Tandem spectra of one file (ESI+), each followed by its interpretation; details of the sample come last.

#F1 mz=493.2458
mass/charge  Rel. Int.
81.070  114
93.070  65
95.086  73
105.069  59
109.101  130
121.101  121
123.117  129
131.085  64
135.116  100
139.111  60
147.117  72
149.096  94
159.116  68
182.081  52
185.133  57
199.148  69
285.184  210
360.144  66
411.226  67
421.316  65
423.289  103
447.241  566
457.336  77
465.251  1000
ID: Mass differences fit CO to 465.251, CH2O2 to 447.241. Low-mass fragments fit 159.116 C12H15+, 149.096 C10H13O+, 147.117 C11H15+, 135.116 C10H15+, 131.085 C10H11+, 123.117 C9H15+, 121.101 C9H13+, 109.101 C8H13+, 105.069 C8H9+, 95.086 C7H11+, 93.070 C7H9+, 81.070 C6H9+. Formula candidates: C26H38ClN2O5+ (88% of fragment height). It comes off at 296 s.

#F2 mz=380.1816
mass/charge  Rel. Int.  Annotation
50.015  57
54.013  48
56.050  69  C3H6N+
70.029  63  C3H4NO+
70.065  392  C4H8N+
72.081  715  C4H10N+
84.081  330  C5H10N+
86.097  1000  C5H12N+
89.861  69
102.055  110  C4H8NO2+
110.072  98  C5H8N3+
120.081  384  C8H10N+
129.102  464  C6H13N2O+
166.086  132  C9H12NO2+
170.101  73
186.124  129  C8H16N3O2+
187.107  319  C8H15N2O3+
242.803  65
244.094  79
307.971  71
ID: Likely formula C18H25N3O6 ([M+H]+, ion C18H26N3O6+). Confidence 0.95. It comes off at 149 s.
Ranked candidates for C18H25N3O6 [M+H]+: Val-Asp-Phe, CC(C)C(N)C(=O)NC(CC(=O)O)C(=O)NC(Cc1ccccc1)C(=O)O 30%; something else 70%

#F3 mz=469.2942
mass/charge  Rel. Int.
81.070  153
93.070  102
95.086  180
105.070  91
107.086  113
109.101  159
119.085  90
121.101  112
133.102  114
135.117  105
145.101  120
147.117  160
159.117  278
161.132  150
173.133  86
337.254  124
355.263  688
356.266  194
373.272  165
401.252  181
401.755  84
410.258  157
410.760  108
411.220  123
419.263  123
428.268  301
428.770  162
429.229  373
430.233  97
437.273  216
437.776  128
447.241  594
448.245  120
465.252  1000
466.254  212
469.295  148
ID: Mass differences fit C5H8O4 to 337.254. Low-mass fragments fit 173.133 C13H17+, 161.132 C12H17+, 159.117 C12H15+, 147.117 C11H15+, 145.101 C11H13+, 135.117 C10H15+, 133.102 C10H13+, 121.101 C9H13+, 119.085 C9H11+, 109.101 C8H13+, 107.086 C8H11+, 105.070 C8H9+, 95.086 C7H11+, 93.070 C7H9+, 81.070 C6H9+. It comes off at 284 s.

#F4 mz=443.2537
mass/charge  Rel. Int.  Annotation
69.070  76  C5H9+
72.081  297  C4H10N+
81.070  179  C6H9+
83.085  108  C6H11+
84.081  147  C5H10N+
86.096  439  C5H12N+
91.912  64
93.069  84  C7H9+
95.086  139  C7H11+
96.862  64
99.081  79  C6H11O+
107.049  295  C7H7O+
109.101  79  C8H13+
123.080  76  C8H11O+
125.095  68  C8H13O+
129.102  163  C6H13N2O+
130.123  499  C7H16NO+
140.068  90
142.996  68
150.055  124  C8H8NO2+
206.118  1000  C12H16NO2+
223.027  113
235.268  72
277.190  326  C16H25N2O2+
278.174  128
295.202  293  C16H27N2O3+
299.136  100
301.154  97  C17H21N2O3+
311.201  71  C21H27O2+
317.149  129  C17H21N2O4+
318.148  92
352.283  72
386.183  105  C21H26N2O5+•
386.232  79  C23H32NO4+
403.106  132
425.266  99
ID: Tentative composition C25H35N2O5+. Confidence 0.56. It comes off at 202 s.

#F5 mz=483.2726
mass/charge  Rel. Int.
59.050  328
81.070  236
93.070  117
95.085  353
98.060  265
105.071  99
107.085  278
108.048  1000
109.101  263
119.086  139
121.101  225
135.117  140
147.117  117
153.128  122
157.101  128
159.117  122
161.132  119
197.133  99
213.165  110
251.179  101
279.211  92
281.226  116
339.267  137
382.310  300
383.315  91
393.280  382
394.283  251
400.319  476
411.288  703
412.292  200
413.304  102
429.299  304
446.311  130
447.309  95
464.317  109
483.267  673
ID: Low-mass fragments fit 161.132 C12H17+, 159.117 C12H15+, 157.101 C12H13+, 153.128 C10H17O+, 147.117 C11H15+, 135.117 C10H15+, 121.101 C9H13+, 119.086 C9H11+, 109.101 C8H13+, 107.085 C8H11+, 105.071 C8H9+, 98.060 C5H8NO+, 95.085 C7H11+, 93.070 C7H9+, 81.070 C6H9+, 59.050 C3H7O+. It comes off at 273 s.

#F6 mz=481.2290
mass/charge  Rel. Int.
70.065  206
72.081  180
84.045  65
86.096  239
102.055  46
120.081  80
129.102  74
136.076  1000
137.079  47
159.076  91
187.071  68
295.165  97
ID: Low-mass fragments fit 159.076 C6H11N2O3+, 136.076 C8H10NO+, 120.081 C8H10N+, 86.096 C5H12N+, 84.045 C4H6NO+, 72.081 C4H10N+, 70.065 C4H8N+. Often a marker: 136.076 (tyrosine immonium), 86.096 (leucine or isoleucine immonium), 70.065 (proline immonium); isomers are possible. Formula candidates: C22H33N4O8+ (100% of fragment height). It comes off at 149 s.

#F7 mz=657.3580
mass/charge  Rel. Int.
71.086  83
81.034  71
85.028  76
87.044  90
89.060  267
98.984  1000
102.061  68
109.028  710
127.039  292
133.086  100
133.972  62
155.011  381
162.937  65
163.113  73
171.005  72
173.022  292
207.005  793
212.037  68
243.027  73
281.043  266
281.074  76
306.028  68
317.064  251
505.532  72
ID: Low-mass fragments fit 133.086 C6H13O3+, 127.039 C6H7O3+, 109.028 C6H5O2+, 89.060 C4H9O2+, 87.044 C4H7O2+, 85.028 C4H5O2+, 81.034 C5H5O+, 71.086 C5H11+. Often a marker: 89.060 (polyethylene glycol unit); isomers are possible. It comes off at 394 s.

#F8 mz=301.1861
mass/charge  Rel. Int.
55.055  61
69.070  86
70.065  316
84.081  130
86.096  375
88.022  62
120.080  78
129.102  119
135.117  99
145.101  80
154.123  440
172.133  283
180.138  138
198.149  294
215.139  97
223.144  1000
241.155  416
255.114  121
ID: Formula candidates: C13H25N4O4+ (89% of fragment height). Top candidate: [M+H]+ of C13H24N4O4. Under C13H25N4O4+: fragment formulas: 241.155 C12H21N2O3+, 223.144 C12H19N2O2+, 215.139 C10H19N2O3+, 198.149 C11H20NO2+, 180.138 C11H18NO+, 172.133 C9H18NO2+, 154.123 C9H16NO+, 145.101 C11H13+, 135.117 C10H15+, 129.102 C6H13N2O+, 120.080 C8H10N+, 86.096 C5H12N+, 84.081 C5H10N+, 70.065 C4H8N+, 69.070 C5H9+, 55.055 C4H7+. It comes off at 180 s.

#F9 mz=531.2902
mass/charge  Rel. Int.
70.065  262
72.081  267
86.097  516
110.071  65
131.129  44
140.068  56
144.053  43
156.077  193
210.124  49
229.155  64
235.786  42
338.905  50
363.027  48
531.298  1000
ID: Low-mass fragments fit 156.077 C6H10N3O2+, 131.129 C5H15N4+, 110.071 C5H8N3+, 86.097 C5H12N+, 72.081 C4H10N+, 70.065 C4H8N+. Often a marker: 86.097 (leucine or isoleucine immonium), 70.065 (proline immonium); isomers are possible. It comes off at 184 s.

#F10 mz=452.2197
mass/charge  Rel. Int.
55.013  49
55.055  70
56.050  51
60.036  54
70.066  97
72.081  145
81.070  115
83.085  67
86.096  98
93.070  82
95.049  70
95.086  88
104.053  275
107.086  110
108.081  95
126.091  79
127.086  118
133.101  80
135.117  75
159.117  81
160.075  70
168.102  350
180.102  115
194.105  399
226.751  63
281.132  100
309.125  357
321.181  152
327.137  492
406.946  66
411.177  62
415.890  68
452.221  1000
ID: Low-mass fragments fit 159.117 C12H15+, 135.117 C10H15+, 133.101 C10H13+, 126.091 C7H12NO+, 108.081 C7H10N+, 107.086 C8H11+, 95.086 C7H11+, 93.070 C7H9+, 86.096 C5H12N+, 83.085 C6H11+, 81.070 C6H9+, 72.081 C4H10N+, 70.066 C4H8N+, 56.050 C3H6N+, 55.055 C4H7+. Often a marker: 86.096 (leucine or isoleucine immonium), 70.066 (proline immonium); isomers are possible. It comes off at 210 s.

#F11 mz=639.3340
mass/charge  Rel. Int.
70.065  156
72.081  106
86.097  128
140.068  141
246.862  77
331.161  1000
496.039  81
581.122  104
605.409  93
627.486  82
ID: Low-mass fragments fit 86.097 C5H12N+, 72.081 C4H10N+, 70.065 C4H8N+. Often a marker: 70.065 (proline immonium); isomers are possible. It comes off at 198 s.

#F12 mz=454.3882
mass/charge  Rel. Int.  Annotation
67.055  47  C5H7+
69.070  60  C5H9+
81.070  62  C6H9+
92.097  45
95.085  179  C7H11+
100.038  42
107.085  52  C8H11+
109.101  90  C8H13+
121.101  62  C9H13+
123.116  64  C9H15+
131.086  54  C10H11+
135.117  70  C10H15+
145.101  108  C11H13+
147.116  64  C11H15+
149.096  41  C10H13O+
159.117  73  C12H15+
161.133  78  C12H17+
173.132  59  C13H17+
175.148  62  C13H19+
186.205  42
201.164  45  C15H21+
210.262  46
215.180  63  C16H23+
243.835  46
383.331  1000  C27H43O+
384.333  80
401.341  709  C27H45O2+
402.346  74
ID: Likely 5beta-cholestane-3alpha,7alpha,12alpha,26-tetrol, CC(CO)CCCC(C)C1CCC2C3C(O)CC4CC(O)CCC4(C)C3CC(O)C12C or a close isomer (C27H48O4, [M+NH4]+). Confidence 0.90. It comes off at 355 s.
Ranked candidates for C27H48O4 [M+NH4]+: 5beta-cholestane-3alpha,7alpha,12alpha,26-tetrol, CC(CO)CCCC(C)C1CCC2C3C(O)CC4CC(O)CCC4(C)C3CC(O)C12C 40%; 5beta-Cholestane-3alpha,7alpha,12alpha,23-tetrol, CC(C)CC(O)CC(C)C1CCC2C3C(O)CC4CC(O)CCC4(C)C3CC(O)C12C 5%; Cholestane-3,7,12,25-tetrol, CC(CCCC(C)(C)O)C1CCC2C3C(O)CC4CC(O)CCC4(C)C3CC(O)C12C 4%; 5alpha-Cholestane-3alpha,7alpha,16alpha,26-tetrol, CC(CO)CCCC(C)C1C(O)CC2C3C(O)CC4CC(O)CCC4(C)C3CCC21C 4%; 5beta-cholestane-3alpha,7alpha,12alpha,24-tetrol, CC(C)C(O)CCC(C)C1CCC2C3C(O)CC4CC(O)CCC4(C)C3CC(O)C12C 3%; something else 44%

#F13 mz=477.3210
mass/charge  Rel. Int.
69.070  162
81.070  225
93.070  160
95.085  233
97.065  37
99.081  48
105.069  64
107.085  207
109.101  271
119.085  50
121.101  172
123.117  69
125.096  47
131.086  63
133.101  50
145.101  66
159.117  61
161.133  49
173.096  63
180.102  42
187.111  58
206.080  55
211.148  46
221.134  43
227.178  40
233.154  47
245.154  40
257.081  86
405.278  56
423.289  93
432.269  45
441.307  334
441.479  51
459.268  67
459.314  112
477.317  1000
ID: Mass differences fit 3 H2O to 423.289. Low-mass fragments fit 161.133 C12H17+, 159.117 C12H15+, 145.101 C11H13+, 133.101 C10H13+, 131.086 C10H11+, 125.096 C8H13O+, 123.117 C9H15+, 121.101 C9H13+, 119.085 C9H11+, 109.101 C8H13+, 107.085 C8H11+, 105.069 C8H9+, 99.081 C6H11O+, 97.065 C6H9O+, 95.085 C7H11+, 93.070 C7H9+, 81.070 C6H9+, 69.070 C5H9+. It comes off at 236 s.

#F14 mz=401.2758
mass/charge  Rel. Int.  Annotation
70.065  206  C4H8N+
72.081  1000  C4H10N+
84.081  145  C5H10N+
86.096  569  C5H12N+
110.072  43  C5H8N3+
120.081  45  C8H10N+
129.102  64  C6H13N2O+
136.076  237  C8H10NO+
143.118  330  C7H15N2O+
166.086  42  C9H12NO2+
171.113  416  C8H15N2O2+
207.115  49
231.169  253
260.061  44
ID: [M+H]+ of C19H36N4O5; a weak lead is CCC(C)C(NC(=O)C(NC(=O)C(C)NC(=O)C(N)C(C)C)C(C)C)C(=O)O or something close to it. Confidence 0.51. It comes off at 162 s.

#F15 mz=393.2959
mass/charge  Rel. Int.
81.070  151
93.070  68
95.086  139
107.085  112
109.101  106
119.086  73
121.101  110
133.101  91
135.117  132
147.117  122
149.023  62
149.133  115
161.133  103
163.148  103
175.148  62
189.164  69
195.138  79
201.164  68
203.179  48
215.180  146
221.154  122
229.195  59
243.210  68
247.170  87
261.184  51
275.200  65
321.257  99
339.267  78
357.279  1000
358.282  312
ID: Low-mass fragments fit 163.148 C12H19+, 161.133 C12H17+, 149.133 C11H17+, 147.117 C11H15+, 135.117 C10H15+, 133.101 C10H13+, 121.101 C9H13+, 119.086 C9H11+, 109.101 C8H13+, 107.085 C8H11+, 95.086 C7H11+, 93.070 C7H9+, 81.070 C6H9+. It comes off at 342 s.

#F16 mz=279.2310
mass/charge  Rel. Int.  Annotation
55.055  50  C4H7+
57.070  214  C4H9+
60.045  47
67.055  221  C5H7+
81.070  293  C6H9+
83.086  70  C6H11+
95.086  335  C7H11+
109.101  206  C8H13+
121.101  134  C9H13+
125.096  43  C8H13O+
149.023  1000
150.027  69
279.231  128  precursor
ID: The ion is C18H31O2+. Likely class: Fatty Acyls. Confidence 1.00. It comes off at 401 s.

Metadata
Species: Rattus norvegicus
Acquired on: maXis
Study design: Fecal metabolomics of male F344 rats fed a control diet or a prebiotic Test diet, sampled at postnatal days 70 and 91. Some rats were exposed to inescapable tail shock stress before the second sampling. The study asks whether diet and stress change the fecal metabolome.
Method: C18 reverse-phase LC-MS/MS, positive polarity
Material: feces
Dataset: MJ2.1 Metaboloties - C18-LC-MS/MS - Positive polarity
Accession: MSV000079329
